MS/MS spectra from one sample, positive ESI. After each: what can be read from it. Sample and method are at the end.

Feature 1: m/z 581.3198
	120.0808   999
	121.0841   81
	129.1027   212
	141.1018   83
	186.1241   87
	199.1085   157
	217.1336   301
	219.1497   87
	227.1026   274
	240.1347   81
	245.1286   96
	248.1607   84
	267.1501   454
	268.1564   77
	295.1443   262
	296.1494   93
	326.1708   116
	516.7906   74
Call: Formula: undetermined. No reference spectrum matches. Eluted at 254 s.

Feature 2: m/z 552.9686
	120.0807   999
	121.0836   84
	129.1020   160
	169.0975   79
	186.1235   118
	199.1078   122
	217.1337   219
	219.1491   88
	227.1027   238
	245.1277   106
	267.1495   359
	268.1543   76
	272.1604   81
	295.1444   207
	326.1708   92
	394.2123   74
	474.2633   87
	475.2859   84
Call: Formula: undetermined. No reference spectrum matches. Eluted at 250 s.

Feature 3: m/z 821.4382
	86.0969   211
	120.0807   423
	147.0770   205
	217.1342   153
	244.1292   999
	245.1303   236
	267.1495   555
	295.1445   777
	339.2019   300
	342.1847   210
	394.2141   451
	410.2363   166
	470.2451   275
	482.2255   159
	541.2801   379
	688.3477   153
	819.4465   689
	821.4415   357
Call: By mass alone: 86.0969 C5H12N+. Commonly read as 86.0969 (leucine or isoleucine immonium), though other structures fit. Formula: undetermined. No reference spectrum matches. Eluted at 248 s.

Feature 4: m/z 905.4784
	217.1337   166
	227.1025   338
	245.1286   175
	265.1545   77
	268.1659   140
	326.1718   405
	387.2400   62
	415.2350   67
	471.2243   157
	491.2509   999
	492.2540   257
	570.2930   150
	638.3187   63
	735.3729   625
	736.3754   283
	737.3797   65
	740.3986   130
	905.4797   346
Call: Likely CC(NC(=O)C(N)C(C)C)C(=O)N1CCCC1C(=O)NC(Cc1ccccc1)C(=O)N1CCCC1C(=O)NC(CCC(=O)O)C(=O)NC(C(=O)NC(Cc1ccccc1)C(=O)O)C(C)C or a close isomer (C46H64N8O11, [M+H]+). Likely class: Carboxylic acids and derivatives. Eluted at 249 s.
Possible structures for C46H64N8O11 [M+H]+ (probability): CC(NC(=O)C(N)C(C)C)C(=O)N1CCCC1C(=O)NC(Cc1ccccc1)C(=O)N1CCCC1C(=O)NC(CCC(=O)O)C(=O)NC(C(=O)NC(Cc1ccccc1)C(=O)O)C(C)C, p=78%; none of these, p=22%
Annotated peaks: 217.1337 = C13H17N2O+; 245.1286 = C14H17N2O2+; 265.1545 = C14H21N2O3+; 268.1659 = C13H22N3O3+; 905.4797 = C46H65N8O11+ (precursor)

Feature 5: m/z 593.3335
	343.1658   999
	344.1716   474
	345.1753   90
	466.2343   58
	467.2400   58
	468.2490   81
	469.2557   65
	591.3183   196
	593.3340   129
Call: Likely formula C33H44N4O6 ([M+H]+, ion C33H45N4O6+). Likely class: Tetrapyrroles and derivatives. Eluted at 249 s.
Possible structures for C33H44N4O6 [M+H]+ (probability): CCC1=C(C)C(=O)NC1CC1=NC(=Cc2[nH]c(CC3NC(=O)C(CC)C3C)c(C)c2CCC(=O)O)C(CCC(=O)O)=C1C (in silico), p=12%; CCC=C(C)C(Cc1[nH]c(C=C2N=C(CC3NC(=O)C(C)=C3CC)C(C)=C2CCC(=O)O)c(CCC(=O)O)c1C)NC=O, p=4%; none of these, p=84%
Annotated peaks: 343.1658 = C19H23N2O4+; 467.2400 = C28H35O6+; 468.2490 = C26H34N3O5+; 469.2557 = C28H37O6+; 593.3340 = C33H45N4O6+ (precursor)

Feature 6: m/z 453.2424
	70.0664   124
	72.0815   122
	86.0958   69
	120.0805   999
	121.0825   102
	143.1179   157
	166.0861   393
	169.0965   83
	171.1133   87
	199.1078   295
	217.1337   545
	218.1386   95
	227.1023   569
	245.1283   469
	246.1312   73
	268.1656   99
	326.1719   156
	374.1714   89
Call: By mass alone: 86.0958 C5H12N+, 72.0815 C4H10N+. Formula candidates: C23H37N2O5S+, score 0.17. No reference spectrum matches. Eluted at 249 s.

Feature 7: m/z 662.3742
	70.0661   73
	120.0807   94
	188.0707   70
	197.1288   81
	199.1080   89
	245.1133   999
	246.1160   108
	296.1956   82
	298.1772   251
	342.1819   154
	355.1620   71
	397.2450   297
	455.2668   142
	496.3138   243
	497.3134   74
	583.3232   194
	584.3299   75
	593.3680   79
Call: By mass alone: 70.0661 C4H8N+. Formula: undetermined. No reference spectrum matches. Eluted at 251 s.

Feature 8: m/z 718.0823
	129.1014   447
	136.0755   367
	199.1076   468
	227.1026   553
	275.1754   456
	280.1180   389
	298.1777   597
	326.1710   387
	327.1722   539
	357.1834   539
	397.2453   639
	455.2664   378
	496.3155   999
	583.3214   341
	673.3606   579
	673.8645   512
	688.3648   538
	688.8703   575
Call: Formula: undetermined. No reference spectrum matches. Eluted at 250 s.

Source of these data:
Organism or sample type: Mus musculus
MS platform: impact
Method: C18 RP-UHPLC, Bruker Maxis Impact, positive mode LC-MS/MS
Keywords: GNPS, Metabolomics, mus musculus
